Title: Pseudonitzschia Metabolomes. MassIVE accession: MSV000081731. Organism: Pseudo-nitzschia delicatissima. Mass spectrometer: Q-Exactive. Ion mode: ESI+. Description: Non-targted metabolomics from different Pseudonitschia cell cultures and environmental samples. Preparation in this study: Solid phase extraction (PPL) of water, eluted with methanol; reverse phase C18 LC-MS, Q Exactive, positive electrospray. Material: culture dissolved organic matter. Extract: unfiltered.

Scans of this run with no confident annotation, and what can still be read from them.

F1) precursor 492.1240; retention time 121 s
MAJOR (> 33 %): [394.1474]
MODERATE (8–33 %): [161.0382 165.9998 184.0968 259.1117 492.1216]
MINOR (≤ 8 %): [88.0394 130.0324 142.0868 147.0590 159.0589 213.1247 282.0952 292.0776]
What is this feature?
Precursor loses H3PO4 to 394.1474. Small ions: 142.0868 C7H12NO2+, 88.0394 C3H6NO2+.

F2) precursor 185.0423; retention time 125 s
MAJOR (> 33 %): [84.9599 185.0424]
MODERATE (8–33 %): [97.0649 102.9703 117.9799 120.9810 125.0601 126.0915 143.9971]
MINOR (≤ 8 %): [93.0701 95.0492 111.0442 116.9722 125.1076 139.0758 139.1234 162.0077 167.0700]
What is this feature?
Best ion formula, uncertain: C6H10NaO5+. This spectrum alone may not be enough to confirm it.

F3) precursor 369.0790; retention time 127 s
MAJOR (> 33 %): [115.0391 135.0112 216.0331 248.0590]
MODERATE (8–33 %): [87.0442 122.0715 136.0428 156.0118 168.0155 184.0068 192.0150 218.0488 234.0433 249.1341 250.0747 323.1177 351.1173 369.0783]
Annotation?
Formula candidates: C12H21N2O7S2+ 0.28. Small ions: 122.0715 C6H8N3+, 115.0391 C5H7O3+, 87.0442 C4H7O2+.

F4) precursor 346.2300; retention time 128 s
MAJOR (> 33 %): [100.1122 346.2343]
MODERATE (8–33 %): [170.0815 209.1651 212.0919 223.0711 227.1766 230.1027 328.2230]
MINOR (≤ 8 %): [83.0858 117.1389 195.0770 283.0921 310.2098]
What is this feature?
Small ions: 100.1122 C6H14N+, 83.0858 C6H11+.

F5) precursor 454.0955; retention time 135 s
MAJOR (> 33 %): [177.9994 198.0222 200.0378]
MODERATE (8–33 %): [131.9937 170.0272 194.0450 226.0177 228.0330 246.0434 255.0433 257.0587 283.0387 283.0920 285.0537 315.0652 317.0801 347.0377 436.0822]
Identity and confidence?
Formula candidates: C15H24N3O9S2+ 0.72. Top candidate: [M+H]+ of C15H23N3O9S2. If C15H24N3O9S2+: fragment formulas: 347.0377 C12H15N2O6S2+, 317.0801 C12H17N2O6S+, 315.0652 C12H15N2O6S+, 285.0537 C11H13N2O5S+, 283.0920 C12H15N2O6+, 283.0387 C11H11N2O5S+, 257.0587 C10H13N2O4S+, 255.0433 C10H11N2O4S+, 246.0434 C9H12NO5S+, 228.0330 C9H10NO4S+, 226.0177 C9H8NO4S+, 200.0378 C8H10NO3S+, 198.0222 C8H8NO3S+, 194.0450 C9H8NO4+, 170.0272 C7H8NO2S+.

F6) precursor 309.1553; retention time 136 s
MAJOR (> 33 %): [279.1451 [C13H19N4O3+] 309.1554 [precursor]]
MODERATE (8–33 %): [122.0714 [C6H8N3+] 165.1137 [C8H13N4+]]
MINOR (≤ 8 %): [81.0451 [C4H5N2+] 123.0796 263.1048 277.0823 291.0984 291.1373]
Identity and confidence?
Best ion formula, uncertain: C14H21N4O4+. This scan alone may not settle the call. Estimated probability 0.82.

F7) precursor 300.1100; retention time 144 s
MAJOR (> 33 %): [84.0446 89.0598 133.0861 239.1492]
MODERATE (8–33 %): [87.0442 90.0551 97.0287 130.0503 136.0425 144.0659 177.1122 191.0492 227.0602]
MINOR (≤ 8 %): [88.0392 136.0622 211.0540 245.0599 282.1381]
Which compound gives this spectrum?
Small ions: 144.0659 C6H10NO3+, 133.0861 C6H13O3+, 130.0503 C5H8NO3+, 97.0287 C5H5O2+, 90.0551 C3H8NO2+, 89.0598 C4H9O2+, 87.0442 C4H7O2+, 84.0446 C4H6NO+. Often a marker: 133.0861 (polyethylene glycol unit), 89.0598 (polyethylene glycol unit), 84.0446 (glutamate or glutamine fragment); isomers are possible.

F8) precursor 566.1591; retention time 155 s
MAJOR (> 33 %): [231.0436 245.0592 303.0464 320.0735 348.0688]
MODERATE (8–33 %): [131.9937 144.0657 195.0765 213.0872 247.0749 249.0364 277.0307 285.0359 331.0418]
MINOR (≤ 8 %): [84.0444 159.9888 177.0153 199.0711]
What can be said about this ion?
Small ions: 144.0657 C6H10NO3+, 84.0444 C4H6NO+.

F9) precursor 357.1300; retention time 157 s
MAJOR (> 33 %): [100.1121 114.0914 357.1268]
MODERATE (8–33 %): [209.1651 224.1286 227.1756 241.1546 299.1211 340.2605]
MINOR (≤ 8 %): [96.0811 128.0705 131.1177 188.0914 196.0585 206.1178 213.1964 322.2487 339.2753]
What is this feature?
Formula candidates: C15H21N2O8+ 0.11; C16H25N2O3S2+ 0.10. Small ions: 128.0705 C6H10NO2+, 114.0914 C6H12NO+, 100.1121 C6H14N+, 96.0811 C6H10N+.

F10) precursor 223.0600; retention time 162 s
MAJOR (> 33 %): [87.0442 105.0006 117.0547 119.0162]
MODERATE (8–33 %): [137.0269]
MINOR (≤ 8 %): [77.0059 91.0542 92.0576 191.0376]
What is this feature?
Small ions: 117.0547 C5H9O3+, 91.0542 C7H7+, 87.0442 C4H7O2+.

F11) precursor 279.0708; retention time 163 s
MAJOR (> 33 %): [103.0391 [C4H7O3+]]
MODERATE (8–33 %): [89.0235 [C3H5O3+] 113.0234 [C5H5O3+] 131.0340 [C5H7O4+] 147.0917 149.0447 [C5H9O5+] 261.1231]
MINOR (≤ 8 %): [85.0285 149.0235 [C8H5O3+] 247.1081]
Annotation?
Best ion formula, uncertain: C10H15O9+. Estimated probability 0.64.

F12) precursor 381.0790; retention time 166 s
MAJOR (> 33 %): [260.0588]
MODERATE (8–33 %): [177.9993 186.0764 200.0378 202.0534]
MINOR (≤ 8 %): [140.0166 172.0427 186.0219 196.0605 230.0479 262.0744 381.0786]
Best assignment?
Formula candidates: C13H21N2O7S2+ 0.86. Top candidate: [M+H]+ of C13H20N2O7S2. If C13H21N2O7S2+: main product ions: 262.0744 C10H16NO5S+, 260.0588 C10H14NO5S+, 202.0534 C8H12NO3S+, 200.0378 C8H10NO3S+, 196.0605 C9H10NO4+, 186.0764 C8H12NO4+, 172.0427 C7H10NO2S+. Precursor loses C8H13NO5 to 177.9993.

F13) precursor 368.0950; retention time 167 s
MAJOR (> 33 %): [122.0094 144.0657 [C6H10NO3+] 191.0487 [C6H11N2O3S+] 222.0259 [C7H12NO3S2+] 239.0522 [C7H15N2O3S2+]]
MODERATE (8–33 %): [84.0447 [C4H6NO+] 92.0165 [C2H6NOS+] 112.0395 [C5H6NO2+] 247.1118 [C10H19N2O3S+] 279.0468 [C9H15N2O4S2+]]
MINOR (≤ 8 %): [90.0552 [C3H8NO2+] 130.0502 [C5H8NO3+] 140.1073 [C8H14NO+] 145.0611 [C5H9N2O3+] 257.0591 [C10H13N2O4S+] 368.0965 [precursor]]
Which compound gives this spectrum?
Likely formula C12H21N3O6S2 ([M+H]+, ion C12H22N3O6S2+). Estimated probability 0.75.

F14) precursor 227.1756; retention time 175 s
MAJOR (> 33 %): [100.1121 [C6H14N+] 151.0730 165.0887 209.1653 [C12H21N2O+] 227.1753 [precursor]]
MODERATE (8–33 %): [185.0281]
MINOR (≤ 8 %): [83.0855 [C6H11+] 93.0698 121.0645 123.0802 [C8H11O+] 167.0705 195.0987]
What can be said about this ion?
The ion is C12H23N2O2+. This scan alone may not settle the call. Estimated probability 0.97.
Ranked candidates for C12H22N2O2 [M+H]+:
0.13 1,8-diazacyclotetradecane-2,7-dione, O=C1CCCCC(=O)NCCCCCCN1
0.87 other

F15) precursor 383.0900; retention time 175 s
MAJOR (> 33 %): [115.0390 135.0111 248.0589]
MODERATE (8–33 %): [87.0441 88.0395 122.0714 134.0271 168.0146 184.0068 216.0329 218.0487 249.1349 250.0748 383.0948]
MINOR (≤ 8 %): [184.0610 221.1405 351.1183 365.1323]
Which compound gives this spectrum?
Small ions: 122.0714 C6H8N3+, 115.0390 C5H7O3+, 88.0395 C3H6NO2+, 87.0441 C4H7O2+.

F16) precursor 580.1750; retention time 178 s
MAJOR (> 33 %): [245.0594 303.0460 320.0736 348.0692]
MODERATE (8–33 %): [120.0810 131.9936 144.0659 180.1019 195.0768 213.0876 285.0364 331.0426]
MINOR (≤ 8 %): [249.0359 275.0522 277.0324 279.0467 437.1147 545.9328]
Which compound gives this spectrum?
Formula candidates: C29H30N3O8S+ 0.09. Small ions: 144.0659 C6H10NO3+, 120.0810 C8H10N+.

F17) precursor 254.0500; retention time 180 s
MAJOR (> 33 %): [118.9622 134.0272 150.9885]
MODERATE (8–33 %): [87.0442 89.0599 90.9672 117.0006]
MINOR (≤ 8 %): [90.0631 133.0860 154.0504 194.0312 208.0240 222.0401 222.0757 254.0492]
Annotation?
Small ions: 89.0599 C4H9O2+, 87.0442 C4H7O2+.

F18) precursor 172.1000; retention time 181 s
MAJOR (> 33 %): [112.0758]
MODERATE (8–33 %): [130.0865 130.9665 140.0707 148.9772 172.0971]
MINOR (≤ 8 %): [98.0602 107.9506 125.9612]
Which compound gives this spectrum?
Not annotated.

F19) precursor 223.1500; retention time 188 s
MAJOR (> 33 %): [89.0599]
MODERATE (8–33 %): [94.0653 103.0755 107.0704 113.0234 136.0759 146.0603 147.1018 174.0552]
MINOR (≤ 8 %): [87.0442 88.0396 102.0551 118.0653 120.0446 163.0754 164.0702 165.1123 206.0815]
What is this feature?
No confident match or formula.

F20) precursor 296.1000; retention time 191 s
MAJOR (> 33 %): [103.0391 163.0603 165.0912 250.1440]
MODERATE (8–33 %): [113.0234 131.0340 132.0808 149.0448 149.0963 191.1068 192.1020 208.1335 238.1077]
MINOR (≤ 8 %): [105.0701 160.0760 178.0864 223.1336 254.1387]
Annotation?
Small ions: 163.0603 C6H11O5+, 149.0963 C10H13O+, 149.0448 C5H9O5+, 132.0808 C9H10N+, 113.0234 C5H5O3+, 105.0701 C8H9+, 103.0391 C4H7O3+. Often a marker: 163.0603 (hexose oxonium); isomers are possible.

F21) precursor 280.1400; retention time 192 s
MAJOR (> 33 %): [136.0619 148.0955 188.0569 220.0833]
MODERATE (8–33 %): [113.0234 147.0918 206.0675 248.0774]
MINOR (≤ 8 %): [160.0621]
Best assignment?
Small ions: 147.0918 C9H11N2+, 136.0619 C5H6N5+. Often a marker: 136.0619 (protonated adenine); isomers are possible.

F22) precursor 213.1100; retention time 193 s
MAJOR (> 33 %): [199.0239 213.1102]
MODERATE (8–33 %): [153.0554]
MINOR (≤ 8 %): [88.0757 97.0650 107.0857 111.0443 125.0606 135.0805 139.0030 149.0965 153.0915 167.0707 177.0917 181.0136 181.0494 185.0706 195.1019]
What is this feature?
The ion is C9H18NaO4+. This ion alone may not settle the call.

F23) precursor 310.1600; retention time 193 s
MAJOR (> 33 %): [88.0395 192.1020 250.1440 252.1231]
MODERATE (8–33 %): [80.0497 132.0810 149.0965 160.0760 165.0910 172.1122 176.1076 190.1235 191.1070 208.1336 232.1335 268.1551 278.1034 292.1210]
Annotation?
Probably not a sample metabolite as such: calcium adduct ion, CaC11H30N2O3S+. Estimated probability 0.53.

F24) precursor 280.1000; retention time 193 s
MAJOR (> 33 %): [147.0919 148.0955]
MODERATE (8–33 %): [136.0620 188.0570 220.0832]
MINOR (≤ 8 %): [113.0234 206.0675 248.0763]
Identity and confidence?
Small ions: 136.0620 C5H6N5+.

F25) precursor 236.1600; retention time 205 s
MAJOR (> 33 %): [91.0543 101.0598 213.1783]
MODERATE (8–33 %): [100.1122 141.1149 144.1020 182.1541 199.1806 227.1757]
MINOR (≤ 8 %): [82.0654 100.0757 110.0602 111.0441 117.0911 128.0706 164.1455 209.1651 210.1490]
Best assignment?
Small ions: 144.1020 C7H14NO2+, 117.0911 C6H13O2+, 101.0598 C5H9O2+, 100.1122 C6H14N+.
